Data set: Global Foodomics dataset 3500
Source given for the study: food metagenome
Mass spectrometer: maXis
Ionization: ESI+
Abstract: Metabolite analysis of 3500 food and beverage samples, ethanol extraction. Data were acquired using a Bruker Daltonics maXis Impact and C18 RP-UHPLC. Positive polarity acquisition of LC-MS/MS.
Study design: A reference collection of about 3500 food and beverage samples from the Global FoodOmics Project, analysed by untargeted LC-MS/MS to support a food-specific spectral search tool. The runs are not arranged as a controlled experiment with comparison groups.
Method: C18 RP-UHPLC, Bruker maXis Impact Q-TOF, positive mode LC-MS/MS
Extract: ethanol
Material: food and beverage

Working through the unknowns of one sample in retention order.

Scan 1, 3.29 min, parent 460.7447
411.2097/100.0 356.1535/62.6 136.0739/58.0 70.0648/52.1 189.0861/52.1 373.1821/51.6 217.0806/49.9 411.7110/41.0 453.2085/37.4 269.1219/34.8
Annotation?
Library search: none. No formula scored well. Low-mass fragments fit 70.0648 C4H8N+. Commonly read as 70.0648 (proline immonium), though other structures fit.

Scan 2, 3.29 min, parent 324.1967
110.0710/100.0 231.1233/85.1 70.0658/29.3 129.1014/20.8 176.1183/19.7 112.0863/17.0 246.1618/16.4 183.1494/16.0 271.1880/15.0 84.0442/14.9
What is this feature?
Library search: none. No formula scored well. Low-mass fragments fit 84.0442 C4H6NO+, 70.0658 C4H8N+. Commonly read as 70.0658 (proline immonium), though other structures fit.

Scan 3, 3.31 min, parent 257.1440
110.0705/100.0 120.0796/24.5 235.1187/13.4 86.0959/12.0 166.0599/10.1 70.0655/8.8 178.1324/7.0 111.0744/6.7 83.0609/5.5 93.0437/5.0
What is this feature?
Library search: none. No formula scored well. Low-mass fragments fit 86.0959 C5H12N+, 83.0609 C4H7N2+, 70.0655 C4H8N+.

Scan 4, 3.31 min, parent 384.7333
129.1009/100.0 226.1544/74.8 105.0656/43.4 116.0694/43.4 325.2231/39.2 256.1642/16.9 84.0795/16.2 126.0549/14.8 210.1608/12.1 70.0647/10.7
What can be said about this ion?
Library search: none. No formula scored well. Low-mass fragments fit 116.0694 C5H10NO2+, 84.0795 C5H10N+, 70.0647 C4H8N+. Commonly read as 84.0795 (lysine or pipecolate immonium), though other structures fit.

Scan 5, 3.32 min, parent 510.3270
213.1224/100.0(C10H17N2O3+) 199.1436/26.5(C10H19N2O2+) 171.1488/20.2(C9H19N2O+) 166.0607/11.1(C7H8N3O2+) 214.1246/10.2 263.1379/9.7(C14H19N2O3+) 116.0704/9.5(C5H10NO2+) 507.2600/9.3 110.0707/8.9(C5H8N3+) 251.1485/8.6
Identity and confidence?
[M+H]+ of C25H43N5O6; probably CC(C)C(N)C(=O)NC(C(=O)NC(C(=O)N1CCCC1C(=O)N1CCCC1C(=O)O)C(C)C)C(C)C or a near isomer. (p = 0.75).
Structure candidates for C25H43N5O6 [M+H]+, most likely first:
- 75% CC(C)C(N)C(=O)NC(C(=O)NC(C(=O)N1CCCC1C(=O)N1CCCC1C(=O)O)C(C)C)C(C)C
- 25% other

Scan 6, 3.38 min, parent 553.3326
244.1275/100.0(C10H18N3O4+) 211.1434/36.3(C11H19N2O2+) 183.1481/20.6(C10H19N2O+) 185.1646/18.6(C10H21N2O+) 314.1706/15.0(C14H24N3O5+) 147.0750/14.6(C5H11N2O3+) 245.1316/13.7 217.1179/10.1 86.0969/9.6(C5H12N+) 129.1007/9.2
Identity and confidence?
Likely formula C26H44N6O7 ([M+H]+, ion C26H45N6O7+). A better scan would help confirm this. (p = 0.91).
Structure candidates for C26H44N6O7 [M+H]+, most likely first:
- 48% CC(C)CC(N)C(=O)N1CCCC1C(=O)NC(C(=O)N1CCCC1C(=O)NC(CCC(N)=O)C(=O)O)C(C)C
- 6% CCC(C)C(N)C(=O)N1CCCC1C(=O)NC(C(=O)N1CCCC1C(=O)NC(CCC(N)=O)C(=O)O)C(C)C (in silico)
- 46% other

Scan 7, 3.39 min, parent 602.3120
200.1382/100.0(C9H18N3O2+) 244.0914/43.9(C9H14N3O5+) 228.1332/43.8(C10H18N3O3+) 216.0968/27.3(C8H14N3O4+) 375.1857/19.7(C15H27N4O7+) 342.1753/18.6 155.1167/15.9(C8H15N2O+) 183.1118/15.3(C9H15N2O2+) 471.2186/13.0 201.1411/12.2
Best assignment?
Likely formula C25H43N7O10 ([M+H]+, ion C25H44N7O10+). A better scan would help confirm this. (p = 0.78).
Structure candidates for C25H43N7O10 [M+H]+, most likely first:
- 13% CC(C)CC(NC(=O)C(CC(C)C)NC(=O)C(CC(N)=O)NC(=O)C(CCC(=O)O)NC(=O)C(N)CC(N)=O)C(=O)O
- 87% other

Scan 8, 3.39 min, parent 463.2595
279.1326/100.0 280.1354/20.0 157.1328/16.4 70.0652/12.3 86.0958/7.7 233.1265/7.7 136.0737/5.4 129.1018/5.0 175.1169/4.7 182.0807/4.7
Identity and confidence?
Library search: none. No formula scored well. Low-mass fragments fit 86.0958 C5H12N+, 70.0652 C4H8N+.

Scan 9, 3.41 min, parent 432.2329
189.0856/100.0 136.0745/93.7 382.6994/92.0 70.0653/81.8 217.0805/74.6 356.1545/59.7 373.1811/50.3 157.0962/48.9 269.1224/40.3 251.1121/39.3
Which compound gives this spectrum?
Ion formula probably C22H31N4O5+. The selected precursor is its M+1 isotope peak. (p = 0.70)

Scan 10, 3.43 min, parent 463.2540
279.1323/100.0(C14H19N2O4+ (loss of C9H16N2O2)) 280.1360/15.6 157.1317/15.6 70.0651/14.5(C4H8N+) 86.0954/7.8(C5H12N+) 182.0771/4.0 233.1268/3.6 129.1003/3.4 281.1373/3.1 136.0743/3.1
What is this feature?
Ion formula probably C23H35N4O6+. This spectrum alone may not be enough to confirm it. (p = 0.62).
Structure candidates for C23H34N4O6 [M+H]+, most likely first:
- 24% CCC(C)C(NC(=O)C1CCCN1C(=O)C(N)Cc1ccccc1)C(=O)NC(CO)C(=O)O
- 76% other

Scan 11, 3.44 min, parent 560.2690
245.1121/100.0(C10H17N2O5+) 169.0960/37.6(C8H13N2O2+) 141.1012/27.6(C7H13N2O+) 120.0799/12.9(C8H10N+) 246.1151/12.6 560.2692/12.4(C27H38N5O8+ precursor) 392.1797/9.8(C19H26N3O6+ (loss of C8H12N2O2)) 316.1643/8.2(C17H22N3O3+) 217.1324/7.9(C13H17N2O+) 70.0654/5.5(C4H8N+)
Best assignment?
[M+H]+ of C27H37N5O8; probably CC(N)C(=O)N1CCCC1C(=O)NC(Cc1ccccc1)C(=O)N1CCCC1C(=O)NC(CCC(=O)O)C(=O)O or a near isomer. (p = 0.78).
Structure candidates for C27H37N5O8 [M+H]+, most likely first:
- 78% CC(N)C(=O)N1CCCC1C(=O)NC(Cc1ccccc1)C(=O)N1CCCC1C(=O)NC(CCC(=O)O)C(=O)O
- 22% other

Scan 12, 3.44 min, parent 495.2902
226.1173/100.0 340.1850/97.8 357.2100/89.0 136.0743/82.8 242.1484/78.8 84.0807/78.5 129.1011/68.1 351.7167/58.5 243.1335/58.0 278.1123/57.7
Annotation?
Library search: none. No formula scored well. Low-mass fragments fit 84.0807 C5H10N+. Commonly read as 84.0807 (lysine or pipecolate immonium), though other structures fit.

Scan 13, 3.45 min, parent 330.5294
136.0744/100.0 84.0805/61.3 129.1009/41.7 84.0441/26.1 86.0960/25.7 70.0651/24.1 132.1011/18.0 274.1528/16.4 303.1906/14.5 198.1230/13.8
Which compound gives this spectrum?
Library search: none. No formula scored well. Low-mass fragments fit 86.0960 C5H12N+, 84.0805 C5H10N+, 84.0441 C4H6NO+, 70.0651 C4H8N+. Commonly read as 86.0960 (leucine or isoleucine immonium), 84.0805 (lysine or pipecolate immonium), 84.0441 (glutamate or glutamine fragment), though other structures fit.

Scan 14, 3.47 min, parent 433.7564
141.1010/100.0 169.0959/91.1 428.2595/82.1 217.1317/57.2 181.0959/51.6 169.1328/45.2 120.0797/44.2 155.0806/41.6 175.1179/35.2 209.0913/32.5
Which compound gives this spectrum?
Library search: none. No formula scored well.

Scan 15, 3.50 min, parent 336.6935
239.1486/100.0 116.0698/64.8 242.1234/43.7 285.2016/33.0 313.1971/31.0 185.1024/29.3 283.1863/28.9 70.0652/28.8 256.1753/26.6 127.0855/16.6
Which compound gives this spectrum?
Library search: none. No formula scored well. Low-mass fragments fit 116.0698 C5H10NO2+, 70.0652 C4H8N+. Commonly read as 70.0652 (proline immonium), though other structures fit.
